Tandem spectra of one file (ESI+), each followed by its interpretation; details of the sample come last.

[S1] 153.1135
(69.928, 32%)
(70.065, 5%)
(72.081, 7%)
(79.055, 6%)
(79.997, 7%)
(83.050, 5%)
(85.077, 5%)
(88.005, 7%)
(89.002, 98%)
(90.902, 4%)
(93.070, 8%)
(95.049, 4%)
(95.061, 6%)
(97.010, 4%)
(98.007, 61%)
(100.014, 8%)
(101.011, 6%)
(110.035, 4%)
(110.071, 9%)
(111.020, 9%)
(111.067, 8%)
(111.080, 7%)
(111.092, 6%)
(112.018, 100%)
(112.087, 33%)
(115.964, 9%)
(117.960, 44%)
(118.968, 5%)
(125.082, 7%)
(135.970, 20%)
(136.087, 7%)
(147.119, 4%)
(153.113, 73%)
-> Fragment formulas: 112.087 C5H10N3+, 111.067 C4H7N4+, 110.071 C5H8N3+. Best ion formula, uncertain: C7H13N4+. Much of the strong signal is not assigned to this ion. It comes off at 8.9 min.

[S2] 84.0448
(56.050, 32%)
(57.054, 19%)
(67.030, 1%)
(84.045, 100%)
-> Neutral losses: CO to 56.050. Best ion formula, uncertain: C4H6NO+. A better scan would help confirm this. It comes off at 9.0 min.

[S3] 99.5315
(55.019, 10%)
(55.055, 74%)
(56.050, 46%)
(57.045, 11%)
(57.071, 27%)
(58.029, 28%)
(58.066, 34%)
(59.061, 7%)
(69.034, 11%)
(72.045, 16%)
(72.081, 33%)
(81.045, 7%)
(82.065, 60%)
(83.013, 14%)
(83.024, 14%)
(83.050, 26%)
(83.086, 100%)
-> Unassigned. It comes off at 8.9 min.

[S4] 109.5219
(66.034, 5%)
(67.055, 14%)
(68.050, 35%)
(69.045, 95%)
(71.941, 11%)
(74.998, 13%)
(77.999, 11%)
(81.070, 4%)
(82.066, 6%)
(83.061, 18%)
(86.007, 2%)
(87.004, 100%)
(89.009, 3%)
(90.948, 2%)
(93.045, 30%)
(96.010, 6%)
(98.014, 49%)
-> Unknown. It comes off at 8.9 min.

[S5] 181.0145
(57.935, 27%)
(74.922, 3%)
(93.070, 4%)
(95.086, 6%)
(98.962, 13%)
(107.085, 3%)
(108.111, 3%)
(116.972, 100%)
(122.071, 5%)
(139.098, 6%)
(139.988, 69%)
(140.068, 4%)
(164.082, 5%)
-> Reads as inorganic or metal-containing ion. It comes off at 9.0 min.

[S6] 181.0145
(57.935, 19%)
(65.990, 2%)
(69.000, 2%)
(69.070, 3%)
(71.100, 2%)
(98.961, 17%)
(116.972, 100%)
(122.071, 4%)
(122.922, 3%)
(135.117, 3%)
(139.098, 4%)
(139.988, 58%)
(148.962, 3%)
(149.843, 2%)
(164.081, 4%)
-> Reads as inorganic or metal-containing ion. It comes off at 8.9 min.

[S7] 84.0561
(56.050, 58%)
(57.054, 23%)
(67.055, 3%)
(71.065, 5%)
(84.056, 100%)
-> Likely formula C3H5N3 ([M+H]+, ion C3H6N3+). It comes off at 8.8 min.

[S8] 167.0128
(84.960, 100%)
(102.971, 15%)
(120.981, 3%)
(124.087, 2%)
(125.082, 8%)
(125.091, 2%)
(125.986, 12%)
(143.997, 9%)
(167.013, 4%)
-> Reads as inorganic or metal-containing ion. It comes off at 8.8 min.

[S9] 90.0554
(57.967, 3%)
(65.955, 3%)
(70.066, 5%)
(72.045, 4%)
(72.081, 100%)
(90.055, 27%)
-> The ion is C3H8NO2+. Much of the strong signal is not assigned to this ion. It comes off at 9.0 min.

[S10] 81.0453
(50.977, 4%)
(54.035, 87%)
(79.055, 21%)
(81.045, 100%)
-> Neutral losses: HCN to 54.035. Likely formula C4H4N2 ([M+H]+, ion C4H5N2+). A better scan would help confirm this. It comes off at 8.9 min.
Ranked candidates for C4H4N2 [M+H]+: Pyrimidine, c1cncnc1 0.14; Pyrazine, c1cnccn1 0.10; Pyridazine, c1ccnnc1 0.03; none of these 0.73

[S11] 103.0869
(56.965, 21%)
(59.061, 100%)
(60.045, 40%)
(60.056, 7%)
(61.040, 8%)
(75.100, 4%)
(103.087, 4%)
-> Peaks explained: 60.045 C2H6NO+, 59.061 C2H7N2+. Likely formula C4H10N2O ([M+H]+, ion C4H11N2O+). It comes off at 8.8 min.
Ranked candidates for C4H10N2O [M+H]+: 2,5-dimethyl-1,3,4-oxadiazolidine, CC1NNC(C)O1 0.07; N',N'-dimethylacetohydrazide, CC(=O)NN(C)C 0.04; none of these 0.89

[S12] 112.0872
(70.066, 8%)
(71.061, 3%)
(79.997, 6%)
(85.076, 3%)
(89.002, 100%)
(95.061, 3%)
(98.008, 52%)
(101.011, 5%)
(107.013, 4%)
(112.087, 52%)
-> Likely formula C5H9N3 ([M+H]+, ion C5H10N3+). Much of the strong signal is not assigned to this ion. It comes off at 9.0 min.

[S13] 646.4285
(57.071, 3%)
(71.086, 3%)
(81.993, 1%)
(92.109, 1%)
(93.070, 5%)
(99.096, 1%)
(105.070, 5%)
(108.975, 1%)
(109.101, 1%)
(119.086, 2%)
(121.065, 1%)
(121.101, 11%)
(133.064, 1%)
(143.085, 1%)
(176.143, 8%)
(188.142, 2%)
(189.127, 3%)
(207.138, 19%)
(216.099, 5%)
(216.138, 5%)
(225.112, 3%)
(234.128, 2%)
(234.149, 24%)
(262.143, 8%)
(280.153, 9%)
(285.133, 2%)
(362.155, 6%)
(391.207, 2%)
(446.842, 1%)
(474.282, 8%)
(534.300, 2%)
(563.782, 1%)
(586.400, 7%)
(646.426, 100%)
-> Best ion formula, uncertain: C35H61NNaO8+. A better scan would help confirm this. It comes off at 9.0 min.

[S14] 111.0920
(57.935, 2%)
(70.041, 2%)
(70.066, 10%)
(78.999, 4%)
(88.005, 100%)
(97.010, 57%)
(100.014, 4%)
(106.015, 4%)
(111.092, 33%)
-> The ion is C6H11N2+. A better scan would help confirm this. Much of the strong signal is not assigned to this ion. It comes off at 8.9 min.

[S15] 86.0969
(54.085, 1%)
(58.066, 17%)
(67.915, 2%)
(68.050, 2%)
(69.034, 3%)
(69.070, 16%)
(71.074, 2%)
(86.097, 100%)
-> Neutral losses: NH3 to 69.070, C2H4 to 58.066. Likely formula C5H11N ([M+H]+, ion C5H12N+). It comes off at 9.0 min.

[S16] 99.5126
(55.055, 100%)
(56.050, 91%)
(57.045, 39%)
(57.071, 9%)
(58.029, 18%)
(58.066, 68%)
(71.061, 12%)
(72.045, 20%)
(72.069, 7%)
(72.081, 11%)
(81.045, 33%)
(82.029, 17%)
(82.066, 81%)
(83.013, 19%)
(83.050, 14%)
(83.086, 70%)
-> Not annotated. It comes off at 9.0 min.

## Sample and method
MS platform: Q Exactive Plus
Preparation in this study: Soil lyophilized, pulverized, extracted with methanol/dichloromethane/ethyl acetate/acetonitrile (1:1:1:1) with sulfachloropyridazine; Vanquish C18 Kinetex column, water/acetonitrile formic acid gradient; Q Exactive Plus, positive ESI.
Sample: state: OK; method: C18 reverse phase, positive mode, Q Exactive Plus; material: backyard soil; extract: methanol/dichloromethane/ethyl acetate/acetonitrile 1:1:1:1; setting: city: Binger
Dataset: Universtiy of Oklahoma USA soils 2019
Accession: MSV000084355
